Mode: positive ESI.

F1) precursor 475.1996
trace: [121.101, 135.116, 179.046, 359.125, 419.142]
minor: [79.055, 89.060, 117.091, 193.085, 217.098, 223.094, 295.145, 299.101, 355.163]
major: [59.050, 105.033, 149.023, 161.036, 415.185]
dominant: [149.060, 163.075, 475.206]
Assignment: Small ions: 117.091 C6H13O2+, 89.060 C4H9O2+, 79.055 C6H7+, 59.050 C3H7O+. Ranked ion formulas (unconfirmed): C20H38NaO7P2+ 0.24. Eluted at 329 s.

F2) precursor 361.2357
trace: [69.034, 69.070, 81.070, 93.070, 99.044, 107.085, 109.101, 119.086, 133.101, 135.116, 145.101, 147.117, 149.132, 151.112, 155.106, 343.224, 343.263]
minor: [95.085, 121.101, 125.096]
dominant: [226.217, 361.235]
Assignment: The ion is C22H33O4+. This scan alone may not settle the call. Eluted at 313 s.

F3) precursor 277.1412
minor: [67.055 [C5H7+], 69.070 [C5H9+], 71.050 [C4H7O+], 79.054 [C6H7+], 95.086 [C7H11+], 105.070 [C8H9+], 109.101 [C8H13+], 119.085 [C9H11+], 131.086 [C10H11+], 133.101 [C10H13+], 145.101 [C11H13+], 147.117 [C11H15+], 149.132 [C11H17+], 159.116 [C12H15+], 161.133 [C12H17+], 259.206]
major: [81.070 [C6H9+], 93.070 [C7H9+], 107.086 [C8H11+], 121.101 [C9H13+], 135.117 [C10H15+]]
dominant: [277.141 [C14H22NaO4+ precursor]]
Assignment: Ion C14H22NaO4+, likely [M+Na]+ of C14H22O4; structure open. Estimated probability 0.88. Eluted at 316 s.

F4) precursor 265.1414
minor: [57.070 [C4H9+], 69.070 [C5H9+], 71.086 [C5H11+], 79.054 [C6H7+], 83.086 [C6H11+], 85.101 [C6H13+], 93.070 [C7H9+], 99.080 [C6H11O+], 107.085 [C8H11+], 119.085 [C9H11+], 121.101 [C9H13+], 135.117 [C10H15+], 137.096 [C9H13O+], 137.132 [C10H17+], 149.132 [C11H17+], 247.205]
major: [109.101 [C8H13+], 123.117 [C9H15+]]
dominant: [67.055 [C5H7+], 81.070 [C6H9+], 95.086 [C7H11+], 265.141 [C13H22NaO4+ precursor]]
Assignment: Ion C13H22NaO4+, likely [M+Na]+ of C13H22O4; structure open. Estimated probability 0.74. Eluted at 316 s.

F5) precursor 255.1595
minor: [67.055 [C5H7+], 71.086 [C5H11+], 79.054 [C6H7+], 81.070 [C6H9+], 83.086 [C6H11+], 93.070 [C7H9+], 105.070 [C8H9+], 107.049 [C7H7O+], 109.101 [C8H13+], 125.097 [C8H13O+], 149.096 [C10H13O+], 181.122 [C11H17O2+], 197.131]
major: [95.086 [C7H11+], 107.086 [C8H11+], 121.101 [C9H13+], 133.065 [C9H9O+], 135.117 [C10H15+], 145.101 [C11H13+]]
dominant: [98.984, 163.112 [C11H15O+], 227.128 [C12H19O4+]]
Assignment: Ion C14H23O4+, likely [M+H]+ of C14H22O4; structure open. Estimated probability 0.88. Eluted at 317 s.

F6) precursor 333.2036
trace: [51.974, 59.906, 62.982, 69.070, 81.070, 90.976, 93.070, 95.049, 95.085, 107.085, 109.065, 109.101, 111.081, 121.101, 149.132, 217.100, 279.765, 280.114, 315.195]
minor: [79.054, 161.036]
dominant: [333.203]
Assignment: Small ions: 149.132 C11H17+, 121.101 C9H13+, 111.081 C7H11O+, 109.101 C8H13+, 109.065 C7H9O+, 107.085 C8H11+, 95.085 C7H11+, 95.049 C6H7O+, 93.070 C7H9+, 81.070 C6H9+, 79.054 C6H7+, 69.070 C5H9+. Ranked ion formulas (unconfirmed): C18H30NaO4+ 0.37. Eluted at 327 s.

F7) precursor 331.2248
trace: [58.999, 81.070 [C6H9+], 83.086 [C6H11+], 89.954, 107.085 [C8H11+], 133.100, 159.117 [C12H15+], 163.111 [C11H15O+], 175.986, 193.053, 211.847]
major: [98.984]
dominant: [331.224 [C19H32NaO3+ precursor]]
Assignment: Tentative composition C19H32NaO3+. This ion alone may not settle the call. Estimated probability 0.90. Eluted at 318 s.

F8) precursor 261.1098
minor: [69.070 [C5H9+], 81.070 [C6H9+], 93.070 [C7H9+], 95.085 [C7H11+], 105.070 [C8H9+], 107.086 [C8H11+], 109.101 [C8H13+], 131.085 [C10H11+], 133.101 [C10H13+], 135.117 [C10H15+], 145.101 [C11H13+], 147.117 [C11H15+], 149.132 [C11H17+], 159.117 [C12H15+], 161.133, 173.132, 187.148, 201.163, 203.179]
major: [121.101 [C9H13+], 243.211]
dominant: [261.109 [C13H18NaO4+ precursor]]
Assignment: Ion C13H18NaO4+, likely [M+Na]+ of C13H18O4; structure open. Estimated probability 0.75. Eluted at 320 s.

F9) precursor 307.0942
trace: [110.036, 111.044, 155.034, 156.041, 157.050, 217.998, 233.021]
minor: [139.039 [C7H7O3+], 171.065 [C8H11O4+], 219.005]
major: [153.055 [C8H9O3+], 251.031 [C13H8NaO4+]]
dominant: [125.060 [C7H9O2+]]
Assignment: Ion C17H16NaO4+, likely [M+Na]+ of C17H16O4; structure open. This scan alone may not settle the call. Estimated probability 0.70. Eluted at 328 s.

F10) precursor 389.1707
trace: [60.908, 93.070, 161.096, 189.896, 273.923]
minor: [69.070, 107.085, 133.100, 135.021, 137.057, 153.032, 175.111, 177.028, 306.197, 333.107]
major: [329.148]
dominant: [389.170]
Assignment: Small ions: 107.085 C8H11+, 93.070 C7H9+, 69.070 C5H9+. Eluted at 317 s.

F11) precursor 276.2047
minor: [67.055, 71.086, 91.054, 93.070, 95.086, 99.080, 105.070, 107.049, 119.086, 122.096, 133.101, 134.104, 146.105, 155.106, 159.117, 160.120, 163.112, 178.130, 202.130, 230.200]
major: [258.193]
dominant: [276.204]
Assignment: Tentative composition C18H27O2+. What was isolated is the M+1 isotope of that ion. Estimated probability 0.85. Eluted at 318 s.

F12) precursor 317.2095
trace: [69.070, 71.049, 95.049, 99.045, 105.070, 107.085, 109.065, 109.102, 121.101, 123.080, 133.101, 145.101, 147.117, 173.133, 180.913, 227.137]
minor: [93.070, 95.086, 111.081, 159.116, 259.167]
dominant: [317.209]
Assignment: Small ions: 173.133 C13H17+, 159.116 C12H15+, 147.117 C11H15+, 145.101 C11H13+, 133.101 C10H13+, 121.101 C9H13+, 111.081 C7H11O+, 109.102 C8H13+, 109.065 C7H9O+, 107.085 C8H11+, 105.070 C8H9+, 99.045 C5H7O2+, 95.086 C7H11+, 95.049 C6H7O+, 93.070 C7H9+, 71.049 C4H7O+, 69.070 C5H9+. Ranked ion formulas (unconfirmed): C18H30NaO3+ 0.15. Eluted at 314 s.

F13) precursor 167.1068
minor: [55.055 [C4H7+], 67.054 [C5H7+], 69.070 [C5H9+], 79.054 [C6H7+], 81.034 [C5H5O+], 81.070 [C6H9+], 91.054 [C7H7+], 95.086 [C7H11+], 97.028 [C5H5O2+], 102.970, 107.049 [C7H7O+], 107.086 [C8H11+], 121.101 [C9H13+], 131.085 [C10H11+], 139.112 [C9H15O+], 149.096 [C10H13O+]]
major: [84.960, 93.070 [C7H9+], 95.049 [C6H7O+], 111.044 [C6H7O2+]]
dominant: [83.049 [C5H7O+], 167.107 [C10H15O2+ precursor]]
Assignment: Ion C10H15O2+, likely [M+H]+ of C10H14O2; structure open. Estimated probability 0.84. Eluted at 317 s.

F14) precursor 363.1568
trace: [156.041, 157.049, 217.997, 233.021]
minor: [139.039 [C7H7O3+], 171.065 [C8H11O4+], 219.005 [C7H8O6P+], 307.094 [C12H20O7P+]]
major: [153.055 [C8H9O3+]]
dominant: [125.060 [C7H9O2+], 251.031 [C8H12O7P+]]
Assignment: Ion C16H28O7P+, likely [M+H]+ of C16H27O7P; structure open. Class: Organic phosphoric acids and derivatives. Estimated probability 0.76. Eluted at 328 s.

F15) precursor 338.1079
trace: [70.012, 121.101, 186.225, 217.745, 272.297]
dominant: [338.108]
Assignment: Tentative composition C18H18NaO5+. What was isolated is the M+1 isotope of that ion. Eluted at 326 s.

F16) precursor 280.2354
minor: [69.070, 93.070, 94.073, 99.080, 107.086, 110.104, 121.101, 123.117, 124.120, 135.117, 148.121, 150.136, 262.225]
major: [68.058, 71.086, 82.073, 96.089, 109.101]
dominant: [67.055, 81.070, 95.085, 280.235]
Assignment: The ion is C18H31O2+. Class: Fatty Acyls. What was isolated is the M+1 isotope of that ion. Estimated probability 0.98. Eluted at 327 s.

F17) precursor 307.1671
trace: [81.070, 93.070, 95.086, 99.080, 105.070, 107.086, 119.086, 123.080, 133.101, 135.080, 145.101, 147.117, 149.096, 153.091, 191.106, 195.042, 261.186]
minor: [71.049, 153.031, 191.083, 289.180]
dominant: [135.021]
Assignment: Small ions: 71.049 C4H7O+. Ranked ion formulas (unconfirmed): C14H28O5P+ 0.13. Eluted at 315 s.

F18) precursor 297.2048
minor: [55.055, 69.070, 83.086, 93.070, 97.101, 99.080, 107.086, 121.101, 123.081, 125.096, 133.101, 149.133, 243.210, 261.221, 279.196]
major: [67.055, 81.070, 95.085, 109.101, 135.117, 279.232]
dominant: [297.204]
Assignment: Small ions: 149.133 C11H17+, 135.117 C10H15+, 133.101 C10H13+, 125.096 C8H13O+, 123.081 C8H11O+, 121.101 C9H13+, 109.101 C8H13+, 107.086 C8H11+, 99.080 C6H11O+, 97.101 C7H13+, 95.085 C7H11+, 93.070 C7H9+, 83.086 C6H11+, 81.070 C6H9+, 69.070 C5H9+, 67.055 C5H7+, 55.055 C4H7+. Eluted at 312 s.

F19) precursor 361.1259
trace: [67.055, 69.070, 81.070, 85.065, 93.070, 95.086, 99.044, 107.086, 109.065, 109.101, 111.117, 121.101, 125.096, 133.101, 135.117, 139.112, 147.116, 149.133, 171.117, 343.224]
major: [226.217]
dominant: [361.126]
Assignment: Small ions: 171.117 C13H15+, 149.133 C11H17+, 147.116 C11H15+, 139.112 C9H15O+, 135.117 C10H15+, 133.101 C10H13+, 125.096 C8H13O+, 121.101 C9H13+, 111.117 C8H15+, 109.101 C8H13+, 109.065 C7H9O+, 107.086 C8H11+, 99.044 C5H7O2+, 95.086 C7H11+, 93.070 C7H9+, 85.065 C5H9O+, 81.070 C6H9+, 69.070 C5H9+, 67.055 C5H7+. Eluted at 314 s.

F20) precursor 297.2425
minor: [55.055 [C4H7+], 71.086 [C5H11+], 79.054 [C6H7+], 97.065 [C6H9O+], 123.117 [C9H15+], 133.101 [C10H13+], 243.211 [C18H27+]]
major: [69.070 [C5H9+], 83.086 [C6H11+], 93.070 [C7H9+], 97.101 [C7H13+], 107.086 [C8H11+], 109.101 [C8H13+], 121.101 [C9H13+], 125.096 [C8H13O+], 135.116 [C10H15+], 261.221 [C18H29O+], 279.196]
dominant: [67.055 [C5H7+], 81.070 [C6H9+], 95.085 [C7H11+], 279.231 [C18H31O2+]]
Assignment: A weak lead: FA 18:1;O2, C18H34O4, [M+H-H2O]+. Estimated probability 0.54. Eluted at 311 s.

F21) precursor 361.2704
trace: [107.086, 119.086]
dominant: [226.217 [C14H28NO+]]
Assignment: Tentative composition C18H37N2O5+. Estimated probability 0.65. Eluted at 310 s.
Candidates for C18H36N2O5 [M+H]+, with the chance of each: 0.40 CCCCCCCCCCCC(=O)NCCN(CC(=O)O)C(O)CO | 0.60 other

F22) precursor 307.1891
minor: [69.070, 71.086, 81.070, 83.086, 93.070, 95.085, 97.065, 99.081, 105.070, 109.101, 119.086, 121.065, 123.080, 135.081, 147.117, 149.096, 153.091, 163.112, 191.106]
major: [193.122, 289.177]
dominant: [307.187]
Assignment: Mass differences fit H2O to 289.177. Small ions: 163.112 C11H15O+, 149.096 C10H13O+, 147.117 C11H15+, 135.081 C9H11O+, 121.065 C8H9O+, 119.086 C9H11+, 109.101 C8H13+, 105.070 C8H9+, 99.081 C6H11O+, 97.065 C6H9O+, 95.085 C7H11+, 93.070 C7H9+, 83.086 C6H11+, 81.070 C6H9+, 71.086 C5H11+, 69.070 C5H9+. Ranked ion formulas (unconfirmed): C16H28NaO4+ 0.09. Eluted at 319 s.

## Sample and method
Source given for the study: environmental samples
Acquired on: Q Exactive
Study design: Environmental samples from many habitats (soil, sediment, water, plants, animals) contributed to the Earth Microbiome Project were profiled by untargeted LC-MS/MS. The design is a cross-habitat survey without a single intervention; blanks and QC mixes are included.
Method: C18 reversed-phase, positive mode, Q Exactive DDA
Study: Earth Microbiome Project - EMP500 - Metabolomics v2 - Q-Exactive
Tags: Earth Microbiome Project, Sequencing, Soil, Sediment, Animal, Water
